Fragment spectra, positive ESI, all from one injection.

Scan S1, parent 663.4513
439.2027:13 [C26H32O4P+] 495.2649:100 [C30H40O4P+] 551.3271:75 [C34H48O4P+] 607.3896:22 [C38H56O4P+ loss of C4H8] 663.4525:2 [precursor]
Assignment: Tentatively Tris(2,4-di-tert-butylphenyl)phosphate, CC(C)(C)c1ccc(OP(=O)(Oc2ccc(C(C)(C)C)cc2C(C)(C)C)Oc2ccc(C(C)(C)C)cc2C(C)(C)C)c(C(C)(C)C)c1 (C42H63O4P, [M+H]+). (p = 0.54). RT 4992 s.
Possible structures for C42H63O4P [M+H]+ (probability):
- Tris(2,4-di-tert-butylphenyl)phosphate, CC(C)(C)c1ccc(OP(=O)(Oc2ccc(C(C)(C)C)cc2C(C)(C)C)Oc2ccc(C(C)(C)C)cc2C(C)(C)C)c(C(C)(C)C)c1 (0.54)
- tris(3,5-ditert-butylphenyl) phosphate, CC(C)(C)c1cc(OP(=O)(Oc2cc(C(C)(C)C)cc(C(C)(C)C)c2)Oc2cc(C(C)(C)C)cc(C(C)(C)C)c2)cc(C(C)(C)C)c1 (0.04)
- not listed (0.42)

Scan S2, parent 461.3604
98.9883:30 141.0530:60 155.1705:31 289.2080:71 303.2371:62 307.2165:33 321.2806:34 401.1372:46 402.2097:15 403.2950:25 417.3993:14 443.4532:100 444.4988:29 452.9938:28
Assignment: Best ion formula, uncertain: C29H49O4+. A better scan would help confirm this. Some main peaks are unassigned, so the spectrum may be mixed. RT 4995 s.

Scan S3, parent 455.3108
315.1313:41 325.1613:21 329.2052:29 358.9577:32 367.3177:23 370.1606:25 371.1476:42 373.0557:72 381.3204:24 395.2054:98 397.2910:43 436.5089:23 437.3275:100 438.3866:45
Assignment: Best ion formula, uncertain: C27H44NaO4+. This ion alone may not settle the call. RT 4996 s.

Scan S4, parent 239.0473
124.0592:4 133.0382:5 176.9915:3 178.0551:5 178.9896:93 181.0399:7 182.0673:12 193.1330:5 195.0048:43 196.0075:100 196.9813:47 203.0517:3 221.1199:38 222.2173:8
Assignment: Likely inorganic or metal-containing ion. A better scan would help confirm this. (p = 0.78). RT 4997 s.

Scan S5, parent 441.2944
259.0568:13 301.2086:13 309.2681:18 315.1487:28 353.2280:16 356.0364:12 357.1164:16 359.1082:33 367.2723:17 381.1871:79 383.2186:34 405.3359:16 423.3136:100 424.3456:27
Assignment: Best ion formula, uncertain: C26H42NaO4+. A better scan would help confirm this. RT 5006 s.

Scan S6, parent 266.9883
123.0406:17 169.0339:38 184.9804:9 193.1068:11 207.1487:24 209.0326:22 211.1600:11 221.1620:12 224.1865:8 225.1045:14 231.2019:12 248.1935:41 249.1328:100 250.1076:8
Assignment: Likely inorganic or metal-containing ion. A better scan would help confirm this. (p = 0.78). RT 5014 s.

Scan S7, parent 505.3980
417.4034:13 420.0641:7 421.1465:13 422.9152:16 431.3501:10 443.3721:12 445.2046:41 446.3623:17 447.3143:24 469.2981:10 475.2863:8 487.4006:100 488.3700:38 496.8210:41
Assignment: Best ion formula, uncertain: C30H53N2O4+. A better scan would help confirm this. RT 5016 s.

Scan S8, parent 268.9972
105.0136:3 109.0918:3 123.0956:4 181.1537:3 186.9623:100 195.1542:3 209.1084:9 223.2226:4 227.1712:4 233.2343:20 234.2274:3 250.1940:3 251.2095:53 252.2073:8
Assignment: Likely salt cluster ion: C6H9O6Na4+. A better scan would help confirm this. (p = 0.95). RT 5027 s.

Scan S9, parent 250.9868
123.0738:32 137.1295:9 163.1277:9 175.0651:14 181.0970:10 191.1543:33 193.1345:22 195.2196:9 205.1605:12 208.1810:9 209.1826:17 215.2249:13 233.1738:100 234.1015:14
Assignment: Likely inorganic or metal-containing ion. A better scan would help confirm this. (p = 0.78). RT 5049 s.

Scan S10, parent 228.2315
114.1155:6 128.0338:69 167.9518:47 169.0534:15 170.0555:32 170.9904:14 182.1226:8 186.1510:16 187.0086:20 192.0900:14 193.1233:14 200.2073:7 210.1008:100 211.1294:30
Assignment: Best ion formula, uncertain: C14H30NO+. A better scan would help confirm this. Some main peaks are unassigned, so the spectrum may be mixed. RT 5051 s.

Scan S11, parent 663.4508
439.2027:14 [C26H32O4P+] 495.2651:100 [C30H40O4P+] 551.3275:74 [C34H48O4P+] 607.3900:21 [C38H56O4P+ loss of C4H8]
Assignment: Tentatively Tris(2,4-di-tert-butylphenyl)phosphate, CC(C)(C)c1ccc(OP(=O)(Oc2ccc(C(C)(C)C)cc2C(C)(C)C)Oc2ccc(C(C)(C)C)cc2C(C)(C)C)c(C(C)(C)C)c1 (C42H63O4P, [M+H]+). (p = 0.54). RT 5054 s.
Possible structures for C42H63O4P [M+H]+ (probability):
- Tris(2,4-di-tert-butylphenyl)phosphate, CC(C)(C)c1ccc(OP(=O)(Oc2ccc(C(C)(C)C)cc2C(C)(C)C)Oc2ccc(C(C)(C)C)cc2C(C)(C)C)c(C(C)(C)C)c1 (0.54)
- tris(3,5-ditert-butylphenyl) phosphate, CC(C)(C)c1cc(OP(=O)(Oc2cc(C(C)(C)C)cc(C(C)(C)C)c2)Oc2cc(C(C)(C)C)cc(C(C)(C)C)c2)cc(C(C)(C)C)c1 (0.04)
- not listed (0.42)

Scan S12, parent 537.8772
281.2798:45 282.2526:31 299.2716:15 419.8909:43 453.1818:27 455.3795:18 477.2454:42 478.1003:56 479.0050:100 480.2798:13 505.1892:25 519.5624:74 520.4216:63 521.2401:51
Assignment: Likely inorganic or metal-containing ion. A better scan would help confirm this. (p = 0.78). RT 5056 s.

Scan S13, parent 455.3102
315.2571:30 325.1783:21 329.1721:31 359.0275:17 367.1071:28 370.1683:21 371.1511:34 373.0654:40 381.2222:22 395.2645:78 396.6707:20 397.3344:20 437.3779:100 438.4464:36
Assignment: Best ion formula, uncertain: C27H44NaO4+. This ion alone may not settle the call. RT 5057 s.

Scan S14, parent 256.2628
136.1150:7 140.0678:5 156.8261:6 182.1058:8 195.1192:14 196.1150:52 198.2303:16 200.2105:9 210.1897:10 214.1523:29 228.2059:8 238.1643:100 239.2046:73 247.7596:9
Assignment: Best ion formula, uncertain: C16H34NO+. A better scan would help confirm this. Some main peaks are unassigned, so the spectrum may be mixed. RT 5059 s.

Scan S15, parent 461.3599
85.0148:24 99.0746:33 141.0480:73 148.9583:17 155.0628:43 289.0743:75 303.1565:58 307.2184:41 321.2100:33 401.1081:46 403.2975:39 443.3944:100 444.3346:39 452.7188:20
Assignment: Best ion formula, uncertain: C29H49O4+. A better scan would help confirm this. Some main peaks are unassigned, so the spectrum may be mixed. RT 5062 s.

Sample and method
Organism or sample type: Homo sapiens
Acquired on: LTQ Orbitrap Velos
Treatment: mock infection
Time: 12 hours
Method: lipidomics, positive mode
Material: Calu-3 2B4 cells
Data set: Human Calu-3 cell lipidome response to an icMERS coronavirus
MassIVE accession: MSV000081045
